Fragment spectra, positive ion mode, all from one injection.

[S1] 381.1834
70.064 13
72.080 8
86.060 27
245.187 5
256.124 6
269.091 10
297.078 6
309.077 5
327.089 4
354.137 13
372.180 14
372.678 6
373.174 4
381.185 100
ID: Fragments with one fitting formula: 86.060 C4H8NO+, 72.080 C4H10N+, 70.064 C4H8N+. Possible markers: 70.064 (proline immonium). Formula: undetermined. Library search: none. RT 3.6 min.

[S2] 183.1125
86.096 9 C5H12N+ (loss of C4H3NO2)
98.096 4 C6H12N+ (loss of C3H3NO2)
99.054 7 C4H7N2O+ (loss of C5H8O)
112.062 9
127.122 42 C7H15N2+ (loss of C2O2)
138.127 6
155.118 100 C8H15N2O+ (loss of CO)
156.120 8
183.113 23 C9H15N2O2+ precursor
ID: Ion C9H15N2O2+, likely [M+H]+ of C9H14N2O2; structure open. (p = 0.78). RT 3.4 min.
Structure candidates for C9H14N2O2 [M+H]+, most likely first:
  Cyclo(dehydroala-Leu), C=C1NC(=O)C(CC(C)C)NC1=O (0.25)
  Brevibactin B, CC=C1NC(=O)C(C(C)C)NC1=O (0.04)
  none of these (0.71)

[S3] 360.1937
70.064 66 C4H8N+
86.096 5 C5H12N+
98.060 6 C5H8NO+
104.052 25 C4H10NS+
181.097 5 C9H13N2O2+ (loss of C7H17NO2S)
201.105 10 C9H17N2OS+ (loss of C7H13NO3)
217.133 5 C13H17N2O+ (loss of C3H13NO3S)
229.100 17 C10H17N2O2S+ (loss of C6H13NO2)
229.154 99 C11H21N2O3+ (loss of C5H9NOS)
230.158 11
245.128 7 C14H17N2O2+ (loss of C2H13NO2S)
247.111 7 C10H19N2O3S+ (loss of C6H11NO)
263.138 5 C14H19N2O3+ (loss of C2H11NOS)
360.194 100 C16H30N3O4S+ precursor
ID: Ion C16H30N3O4S+, likely [M+H]+ of C16H29N3O4S; structure open. (p = 0.77). RT 3.3 min.
Structure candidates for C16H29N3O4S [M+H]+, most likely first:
  Met-Pro-Ile, CCC(C)C(NC(=O)C1CCCN1C(=O)C(N)CCSC)C(=O)O (0.19)
  Met-Pro-Leu, CSCCC(N)C(=O)N1CCCC1C(=O)NC(CC(C)C)C(=O)O (0.08)
  Met-Ile-Pro, CCC(C)C(NC(=O)C(N)CCSC)C(=O)N1CCCC1C(=O)O (0.07)
  Met-Leu-Pro, CSCCC(N)C(=O)NC(CC(C)C)C(=O)N1CCCC1C(=O)O (0.03)
  none of these (0.63)

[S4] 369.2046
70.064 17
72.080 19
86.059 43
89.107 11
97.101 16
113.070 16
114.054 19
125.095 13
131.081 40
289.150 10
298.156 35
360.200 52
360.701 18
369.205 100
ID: Fragments with one fitting formula: 97.101 C7H13+, 89.107 C4H13N2+, 86.059 C4H8NO+, 72.080 C4H10N+, 70.064 C4H8N+. Possible markers: 70.064 (proline immonium). Formula: undetermined. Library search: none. RT 3.3 min.

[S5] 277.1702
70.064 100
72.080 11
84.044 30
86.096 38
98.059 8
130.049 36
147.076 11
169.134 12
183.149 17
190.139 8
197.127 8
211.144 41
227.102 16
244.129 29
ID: Fragments with one fitting formula: 86.096 C5H12N+, 72.080 C4H10N+, 70.064 C4H8N+. Possible markers: 86.096 (leucine or isoleucine immonium), 70.064 (proline immonium). Formula: undetermined. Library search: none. RT 3.8 min.

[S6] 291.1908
70.064 64 C4H8N+
84.044 34 C4H6NO+
84.080 22 C5H10N+
86.060 51 C4H8NO+
86.096 66 C5H12N+
110.071 60
114.055 36 C5H8NO2+ (loss of C8H19NO3)
116.070 63 C5H10NO2+ (loss of C8H17NO3)
130.050 25 C5H8NO3+ (loss of C8H19NO2)
131.081 65 C5H11N2O2+ (loss of C8H16O3)
148.059 24 C5H10NO4+ (loss of C8H17NO)
149.091 31 C5H13N2O3+ (loss of C8H14O2)
273.180 25 C13H25N2O4+ (loss of H2O)
291.192 100 C13H27N2O5+ precursor
ID: Ion C13H27N2O5+, likely [M+H]+ of C13H26N2O5; structure open. Class: Carboxylic acids and derivatives. (p = 0.88). RT 3.7 min.

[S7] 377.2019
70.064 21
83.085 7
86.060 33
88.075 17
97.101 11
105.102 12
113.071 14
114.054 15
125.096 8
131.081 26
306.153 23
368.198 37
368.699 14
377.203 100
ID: Fragments with one fitting formula: 105.102 C4H13N2O+, 97.101 C7H13+, 88.075 C4H10NO+, 86.060 C4H8NO+, 83.085 C6H11+, 70.064 C4H8N+. Possible markers: 70.064 (proline immonium). Formula: undetermined. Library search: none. RT 3.3 min.

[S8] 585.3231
70.064 26 C4H8N+
84.044 5 C4H6NO+
86.096 4 C5H12N+
101.071 11 C4H9N2O+
115.086 14 C5H11N2O+
148.060 8 C5H10NO4+
169.133 7 C9H17N2O+
197.128 10 C10H17N2O2+
198.124 18 C9H16N3O2+
214.155 5 C10H20N3O2+
226.118 48 C10H16N3O3+
227.121 6
339.203 5
585.323 100 C26H45N6O9+ precursor
ID: Tentatively CC(C)CC(NC(=O)C(CCC(N)=O)NC(=O)C1CCCN1C(=O)C(N)C(C)C)C(=O)NC(CCC(=O)O)C(=O)O or a related isomer (C26H44N6O9, [M+H]+). Class: Polypeptides. (p = 0.52). RT 3.7 min.
Structure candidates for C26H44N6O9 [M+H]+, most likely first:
  CC(C)CC(NC(=O)C(CCC(N)=O)NC(=O)C1CCCN1C(=O)C(N)C(C)C)C(=O)NC(CCC(=O)O)C(=O)O (0.13)
  none of these (0.87)

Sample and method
Organism or sample type: Burkholderia
Acquired on: impact
Preparation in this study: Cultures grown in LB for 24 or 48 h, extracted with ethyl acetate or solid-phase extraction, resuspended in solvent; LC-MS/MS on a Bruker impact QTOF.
This injection: medium: LB; strain: Burkholderia multivorans ATCC 17616; extract: solid-phase extraction; time: 48 h
Study: Burkholderia trimethoprim LB
